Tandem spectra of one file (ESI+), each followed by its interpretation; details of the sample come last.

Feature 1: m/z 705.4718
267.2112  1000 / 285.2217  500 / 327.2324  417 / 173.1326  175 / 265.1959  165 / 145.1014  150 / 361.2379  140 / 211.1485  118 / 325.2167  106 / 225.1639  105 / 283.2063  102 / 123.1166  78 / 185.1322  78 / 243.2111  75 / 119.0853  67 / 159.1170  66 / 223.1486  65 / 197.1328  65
Fragments with one fitting formula: 123.1166 C9H15+, 119.0853 C9H11+. RT = 690 s

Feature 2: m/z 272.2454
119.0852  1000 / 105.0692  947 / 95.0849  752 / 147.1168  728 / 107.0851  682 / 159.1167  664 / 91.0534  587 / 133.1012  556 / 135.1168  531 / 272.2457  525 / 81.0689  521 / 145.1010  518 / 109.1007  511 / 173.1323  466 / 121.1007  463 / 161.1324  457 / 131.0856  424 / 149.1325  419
Unassigned. RT = 696 s

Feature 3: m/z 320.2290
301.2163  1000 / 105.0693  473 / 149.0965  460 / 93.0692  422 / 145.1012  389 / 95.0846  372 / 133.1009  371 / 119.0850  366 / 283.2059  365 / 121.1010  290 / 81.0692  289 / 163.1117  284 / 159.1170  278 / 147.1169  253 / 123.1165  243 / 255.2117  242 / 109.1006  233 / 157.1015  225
Fragments with one fitting formula: 123.1165 C9H15+, 119.0850 C9H11+, 109.1006 C8H13+, 105.0693 C8H9+, 95.0846 C7H11+, 93.0692 C7H9+, 81.0692 C6H9+. RT = 714 s

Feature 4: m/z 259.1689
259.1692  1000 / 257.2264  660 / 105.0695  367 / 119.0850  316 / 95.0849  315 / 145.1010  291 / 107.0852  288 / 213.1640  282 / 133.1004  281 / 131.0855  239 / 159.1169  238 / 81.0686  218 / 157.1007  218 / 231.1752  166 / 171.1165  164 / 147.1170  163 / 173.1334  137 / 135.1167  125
Ion formula C17H23O2+; adduct and structure open. Confidence 0.94. RT = 727 s.
Peak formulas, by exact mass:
95.0849 C7H11+ loss of C10H12O2
105.0695 C8H9+ loss of C9H14O2
107.0852 C8H11+ loss of C9H12O2
119.0850 C9H11+ loss of C8H12O2
213.1640 C16H21+ loss of CH2O2
259.1692 precursor

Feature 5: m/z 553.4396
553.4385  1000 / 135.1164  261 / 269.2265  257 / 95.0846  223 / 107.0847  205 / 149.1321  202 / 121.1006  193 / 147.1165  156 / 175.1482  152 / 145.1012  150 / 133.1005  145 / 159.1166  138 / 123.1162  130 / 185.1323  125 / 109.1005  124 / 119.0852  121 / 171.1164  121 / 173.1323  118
Ion C40H57O+, likely [M+H]+ of C40H56O; structure open. Confidence 0.71. RT = 740 s.
Chance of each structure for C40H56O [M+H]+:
beta-Cryptoxanthin, CC(C=CC=C(C)C=CC1=C(C)CCCC1(C)C)=CC=CC=C(C)C=CC=C(C)C=CC1=C(C)CC(O)CC1(C)C: 12%
Mutatochrome, CC(C=CC=C(C)C=CC1=C(C)CCCC1(C)C)=CC=CC=C(C)C=CC=C(C)C1C=C2C(C)(C)CCCC2(C)O1: 3%
Rubixanthin, CC(C)=CCCC(C)=CC=CC(C)=CC=CC(C)=CC=CC=C(C)C=CC=C(C)C=CC1=C(C)CC(O)CC1(C)C: 3%
something else: 82%
Peak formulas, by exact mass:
95.0846 C7H11+
107.0847 C8H11+
109.1005 C8H13+
119.0852 C9H11+
123.1162 C9H15+
149.1321 C11H17+
175.1482 C13H19+
269.2265 C20H29+
553.4385 precursor

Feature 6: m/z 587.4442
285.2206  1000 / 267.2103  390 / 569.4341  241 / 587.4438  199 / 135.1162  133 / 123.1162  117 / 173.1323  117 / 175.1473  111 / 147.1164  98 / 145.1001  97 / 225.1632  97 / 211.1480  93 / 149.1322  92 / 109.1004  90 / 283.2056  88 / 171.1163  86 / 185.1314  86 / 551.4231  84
Ion formula probably C40H59O3+. This ion alone may not settle the call. Confidence 0.81. RT = 766 s.
Peak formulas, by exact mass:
109.1004 C8H13+
123.1162 C9H15+
149.1322 C11H17+
175.1473 C13H19+
225.1632 C17H21+
267.2103 C20H27+
283.2056 C20H27O+
285.2206 C20H29O+
551.4231 C40H55O+ loss of 2 H2O
569.4341 C40H57O2+ loss of H2O
587.4438 precursor

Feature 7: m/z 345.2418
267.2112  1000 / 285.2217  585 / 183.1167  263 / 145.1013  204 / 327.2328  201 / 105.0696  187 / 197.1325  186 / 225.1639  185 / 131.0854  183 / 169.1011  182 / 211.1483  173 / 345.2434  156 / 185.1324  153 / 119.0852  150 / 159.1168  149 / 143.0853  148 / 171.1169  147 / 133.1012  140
Ion formula C22H33O3+; adduct and structure open. Confidence 1.00. RT = 770 s.
Peak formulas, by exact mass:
105.0696 C8H9+
119.0852 C9H11+
143.0853 C11H11+
225.1639 C17H21+ loss of C5H12O3
285.2217 C20H29O+ loss of C2H4O2
345.2434 precursor

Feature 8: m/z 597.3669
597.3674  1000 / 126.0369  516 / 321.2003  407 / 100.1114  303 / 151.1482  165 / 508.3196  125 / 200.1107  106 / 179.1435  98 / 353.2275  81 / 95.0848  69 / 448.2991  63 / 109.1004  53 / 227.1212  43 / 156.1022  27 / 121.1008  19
Fragments with one fitting formula: 151.1482 C11H19+, 109.1004 C8H13+, 100.1114 C6H14N+, 95.0848 C7H11+. RT = 771 s

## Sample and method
Organism: Dictyota pulchella
Mass spectrometer: impact II
Preparation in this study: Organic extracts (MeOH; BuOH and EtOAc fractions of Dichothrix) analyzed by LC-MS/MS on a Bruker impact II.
Project: Sea Urchin Feeding studies
Keywords: cyanobacteria, algae, sea urchin, molassamide, dictyol B
